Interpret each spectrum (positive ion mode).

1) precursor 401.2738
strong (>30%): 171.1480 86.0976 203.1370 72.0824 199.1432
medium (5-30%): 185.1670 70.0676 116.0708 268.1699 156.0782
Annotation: Ion formula C19H37N4O5+; adduct and structure open. A better scan would help confirm this. Retention 6.6 min.

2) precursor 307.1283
strong (>30%): 132.0809 [C9H10N+ (C6H9NO5 lost)] 120.0808 [C8H10N+ (C7H9NO5 lost)] 189.0976
medium (5-30%): 263.1030 [C13H15N2O4+ (C2H4O lost)] 261.1225 [C14H17N2O3+ (CH2O2 lost)] 105.0697 [C8H9+] 103.0563 158.0943 187.1254 70.0650 [C4H8N+]
Annotation: Tentative composition C15H19N2O5+. Retention 6.6 min.

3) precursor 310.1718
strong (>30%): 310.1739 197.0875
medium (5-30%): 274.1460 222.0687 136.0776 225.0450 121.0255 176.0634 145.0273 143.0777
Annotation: Ion formula C13H25N3NaO4+; adduct and structure open. Another ion of the same compound would help confirm this. Retention 6.6 min.

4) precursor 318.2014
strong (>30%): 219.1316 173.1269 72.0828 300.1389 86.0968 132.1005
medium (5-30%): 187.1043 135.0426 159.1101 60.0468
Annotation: Tentative composition C14H28N3O5+. A better scan would help confirm this. Much of the strong signal is not assigned to this ion. Retention 6.6 min.

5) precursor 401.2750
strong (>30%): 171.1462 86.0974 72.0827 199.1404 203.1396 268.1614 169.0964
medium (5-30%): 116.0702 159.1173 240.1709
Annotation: Ion formula C19H37N4O5+; adduct and structure open. A better scan would help confirm this. Retention 6.6 min.

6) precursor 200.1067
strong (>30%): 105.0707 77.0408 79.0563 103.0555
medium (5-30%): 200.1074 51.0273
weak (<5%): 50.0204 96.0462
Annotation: Tentative composition C13H14NO+. This spectrum alone may not be enough to confirm it. Retention 6.6 min.

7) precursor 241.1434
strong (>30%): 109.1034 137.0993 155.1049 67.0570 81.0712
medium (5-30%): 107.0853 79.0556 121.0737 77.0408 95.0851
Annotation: Tentative composition C13H21O4+. This spectrum alone may not be enough to confirm it. Much of the strong signal is not assigned to this ion. Retention 6.6 min.

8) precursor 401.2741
strong (>30%): 268.1641 [C13H22N3O3+ (C6H15NO2 lost)] 72.0814 [C4H10N+] 203.1392 [C9H19N2O3+ (C10H18N2O2 lost)] 201.1060 202.1198 [C8H16N3O3+ (C11H21NO2 lost)] 116.0704 [C5H10NO2+] 383.1716 86.0977 199.1456 [C10H19N2O2+] 202.1085 [C9H16NO4+ (C10H21N3O lost)]
Annotation: Tentative composition C19H37N4O5+. Retention 6.7 min.
Possible structures for C19H36N4O5 [M+H]+ (probability): CCC(C)C(NC(=O)C(NC(=O)C(N)C(C)C)C(C)C)C(=O)NC(C)C(=O)O (0.29); CCC(C)C(NC(=O)C(NC(=O)C(N)C(C)C)C(C)C)C(=O)NCCC(=O)O (0.07); other (0.64)

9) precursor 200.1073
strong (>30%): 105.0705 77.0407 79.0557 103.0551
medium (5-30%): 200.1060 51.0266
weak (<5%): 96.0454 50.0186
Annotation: Small ions: 105.0705 C8H9+, 103.0551 C8H7+. Formula: undetermined. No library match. Retention 6.7 min.

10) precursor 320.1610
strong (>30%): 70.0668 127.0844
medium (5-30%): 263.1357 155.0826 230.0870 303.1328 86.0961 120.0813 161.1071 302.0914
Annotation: Ion formula C16H22N3O4+; adduct and structure open. Retention 6.7 min.

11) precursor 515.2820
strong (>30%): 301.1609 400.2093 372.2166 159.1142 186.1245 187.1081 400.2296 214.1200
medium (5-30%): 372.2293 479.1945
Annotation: Formula: undetermined. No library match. Retention 6.7 min.

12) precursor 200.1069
strong (>30%): 105.0688 77.0396 [C6H5+ (C7H9NO lost)] 79.0548 [C6H7+ (C7H7NO lost)] 103.0537 [C8H7+ (C5H7NO lost)]
medium (5-30%): 51.0262 200.1032 96.0435 [C5H6NO+ (C8H8 lost)] 50.0181
weak (<5%): 182.0778 53.0413
Annotation: Ion formula C13H14NO+; adduct and structure open. Retention 6.7 min.

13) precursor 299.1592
strong (>30%): 130.0648 [C9H8N+ (C5H15NO5 lost)] 158.0603 [C10H8NO+ (C4H15NO4 lost)] 253.0939 [C12H15NO5+•] 116.0722 70.0673 132.0450 [C8H6NO+ (C6H17NO4 lost)] 227.0990 185.0684 [C8H11NO4+•] 84.0455 [C4H6NO+] 181.0960
Annotation: Tentative composition C14H23N2O5+. Retention 6.7 min.

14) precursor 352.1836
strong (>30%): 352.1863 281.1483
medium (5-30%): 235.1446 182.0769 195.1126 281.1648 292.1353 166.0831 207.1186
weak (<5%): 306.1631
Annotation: Formula: undetermined. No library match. Retention 6.7 min.

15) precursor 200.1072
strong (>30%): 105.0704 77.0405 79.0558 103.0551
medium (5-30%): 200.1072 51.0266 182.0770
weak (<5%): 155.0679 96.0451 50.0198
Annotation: Small ions: 105.0704 C8H9+, 103.0551 C8H7+. Formula: undetermined. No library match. Retention 6.7 min.

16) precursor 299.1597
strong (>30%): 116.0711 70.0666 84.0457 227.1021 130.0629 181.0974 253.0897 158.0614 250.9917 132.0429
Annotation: Tentative composition C14H23N2O5+. A better scan would help confirm this. Retention 6.7 min.

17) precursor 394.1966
strong (>30%): 120.0798 [C8H10N+] 233.1612
medium (5-30%): 261.1686 86.0996 262.1079 [C14H16NO4+ (C5H12N2O2 lost)] 281.0834 376.1763 281.0665 154.0869 [C8H12NO2+] 376.1282
Annotation: Tentative composition C19H28N3O6+. Retention 6.7 min.
Possible structures for C19H27N3O6 [M+H]+ (probability): Phe-Ile-Asp, CCC(C)C(NC(=O)C(N)Cc1ccccc1)C(=O)NC(CC(=O)O)C(=O)O (0.17); Leu-Phe-Asp, CC(C)CC(N)C(=O)NC(Cc1ccccc1)C(=O)NC(CC(=O)O)C(=O)O (0.15); Phe-Leu-Asp, CC(C)CC(NC(=O)C(N)Cc1ccccc1)C(=O)NC(CC(=O)O)C(=O)O (0.11); Asp-Leu-Phe, CC(C)CC(NC(=O)C(N)CC(=O)O)C(=O)NC(Cc1ccccc1)C(=O)O (0.08); Phe-Asp-Ile, CCC(C)C(NC(=O)C(CC(=O)O)NC(=O)C(N)Cc1ccccc1)C(=O)O (0.04); other (0.45)

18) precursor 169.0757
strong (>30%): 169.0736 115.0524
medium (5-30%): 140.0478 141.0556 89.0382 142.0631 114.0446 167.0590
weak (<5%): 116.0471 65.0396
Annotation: Small ions: 141.0556 C7H9O3+, 89.0382 C7H5+, 65.0396 C5H5+. Formula: undetermined. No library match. Retention 6.8 min.

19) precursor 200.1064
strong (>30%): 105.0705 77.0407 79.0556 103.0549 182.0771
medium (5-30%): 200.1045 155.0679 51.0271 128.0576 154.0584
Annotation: Tentative composition C13H14NO+. This spectrum alone may not be enough to confirm it. Retention 6.8 min.

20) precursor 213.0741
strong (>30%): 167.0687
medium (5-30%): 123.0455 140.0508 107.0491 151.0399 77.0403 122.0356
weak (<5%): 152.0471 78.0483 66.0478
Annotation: Tentative composition C10H13O5+. This spectrum alone may not be enough to confirm it. Retention 6.8 min.

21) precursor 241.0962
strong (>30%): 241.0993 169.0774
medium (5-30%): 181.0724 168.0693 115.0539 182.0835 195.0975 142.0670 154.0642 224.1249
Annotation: Ion formula C14H13N2O2+; adduct and structure open. A better scan would help confirm this. Retention 6.8 min.

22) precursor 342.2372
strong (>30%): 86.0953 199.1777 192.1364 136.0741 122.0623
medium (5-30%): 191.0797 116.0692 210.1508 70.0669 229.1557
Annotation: Ion formula C17H32N3O4+; adduct and structure open. A better scan would help confirm this. Retention 6.8 min.

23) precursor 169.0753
strong (>30%): 169.0754 [C11H9N2+ (precursor)] 115.0548 [C9H7+ (C2H2N2 lost)]
medium (5-30%): 140.0495 [C10H6N+ (CH3N lost)] 142.0649 [C10H8N+ (HCN lost)] 89.0399 141.0572 [C10H7N+•] 167.0599
weak (<5%): 114.0476 116.0488 [C8H6N+ (C3H3N lost)] 113.0397 [C9H5+ (C2H4N2 lost)]
Annotation: Likely 5-Carboline, c1ccc2c(c1)[nH]c1ccncc12 or a close isomer (C11H8N2, [M+H]+). Class: Indoles and derivatives. Retention 6.8 min.
Possible structures for C11H8N2 [M+H]+ (probability): Norharman, c1ccc2c(c1)[nH]c1cnccc12 (0.30); 5-Carboline, c1ccc2c(c1)[nH]c1ccncc12 (0.05); other (0.65)

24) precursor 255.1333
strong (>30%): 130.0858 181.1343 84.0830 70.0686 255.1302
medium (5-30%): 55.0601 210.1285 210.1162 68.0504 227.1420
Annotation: Losses from the precursor: C2H2O3 to 181.1343. Small ions: 68.0504 C4H6N+. Formula: undetermined. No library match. Retention 6.8 min.

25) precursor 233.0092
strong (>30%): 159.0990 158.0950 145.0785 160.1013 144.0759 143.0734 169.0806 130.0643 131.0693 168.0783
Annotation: Formula: undetermined. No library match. Retention 6.8 min.

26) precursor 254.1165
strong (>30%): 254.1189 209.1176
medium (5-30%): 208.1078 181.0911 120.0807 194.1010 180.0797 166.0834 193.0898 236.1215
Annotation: Small ions: 120.0807 C8H10N+. Often a marker: 120.0807 (phenylalanine immonium); isomers are possible. Formula: undetermined. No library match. Retention 6.8 min.

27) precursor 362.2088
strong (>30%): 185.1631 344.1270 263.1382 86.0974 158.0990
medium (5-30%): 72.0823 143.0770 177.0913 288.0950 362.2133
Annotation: Ion C16H32N3O4S+, likely [M+H]+ of C16H31N3O4S; structure open. Retention 6.8 min.

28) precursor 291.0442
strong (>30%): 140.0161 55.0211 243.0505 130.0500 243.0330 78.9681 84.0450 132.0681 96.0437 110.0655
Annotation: Small ions: 130.0500 C5H8NO3+, 84.0450 C4H6NO+. Often a marker: 84.0450 (glutamate or glutamine fragment); isomers are possible. Formula: undetermined. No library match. Retention 6.9 min.

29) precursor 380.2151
strong (>30%): 120.0803 [C8H10N+] 233.1622 86.0988
medium (5-30%): 72.0832 293.0768 281.1156 230.0811 362.1771 164.0687 261.1712 [C13H25O5+ (C6H5N3 lost)]
Annotation: Tentatively Leu-Phe-Thr, CC(C)CC(N)C(=O)NC(Cc1ccccc1)C(=O)NC(C(=O)O)C(C)O or a related isomer (C19H29N3O5, [M+H]+). Retention 6.9 min.
Possible structures for C19H29N3O5 [M+H]+ (probability): Ile-Phe-Thr, CCC(C)C(N)C(=O)NC(Cc1ccccc1)C(=O)NC(C(=O)O)C(C)O (0.22); Leu-Phe-Thr, CC(C)CC(N)C(=O)NC(Cc1ccccc1)C(=O)NC(C(=O)O)C(C)O (0.19); other (0.59)

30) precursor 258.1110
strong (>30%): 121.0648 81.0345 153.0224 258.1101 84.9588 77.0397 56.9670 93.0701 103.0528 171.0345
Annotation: Small ions: 93.0701 C7H9+, 81.0345 C5H5O+, 77.0397 C6H5+. Formula: undetermined. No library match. Retention 6.9 min.

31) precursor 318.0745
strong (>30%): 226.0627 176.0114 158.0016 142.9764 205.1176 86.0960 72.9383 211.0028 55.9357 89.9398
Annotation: Small ions: 86.0960 C5H12N+. Often a marker: 86.0960 (leucine or isoleucine immonium); isomers are possible. Formula: undetermined. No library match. Retention 6.9 min.

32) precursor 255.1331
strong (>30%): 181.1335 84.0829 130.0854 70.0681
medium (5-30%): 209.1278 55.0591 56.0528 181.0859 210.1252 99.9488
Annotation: Losses from the precursor: CH2O2 to 209.1278, C2H2O3 to 181.1335. Formula: undetermined. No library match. Retention 6.9 min.

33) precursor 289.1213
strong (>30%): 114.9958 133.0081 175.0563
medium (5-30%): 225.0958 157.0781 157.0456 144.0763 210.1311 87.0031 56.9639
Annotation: Formula: undetermined. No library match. Retention 6.9 min.

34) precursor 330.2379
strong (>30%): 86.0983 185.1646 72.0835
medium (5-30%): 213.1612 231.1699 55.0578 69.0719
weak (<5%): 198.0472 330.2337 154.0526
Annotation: Ion formula C16H32N3O4+; adduct and structure open. A better scan would help confirm this. Much of the strong signal is not assigned to this ion. Retention 6.9 min.

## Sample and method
Source given for the study: vinegar
Instrument: Agilent 5977B,  TripleTOF5600
This injection: material: commercial vinegar
Project: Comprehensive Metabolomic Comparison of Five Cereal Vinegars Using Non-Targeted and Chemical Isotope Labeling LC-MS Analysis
Tags: GC-MS, LC-MS
MassIVE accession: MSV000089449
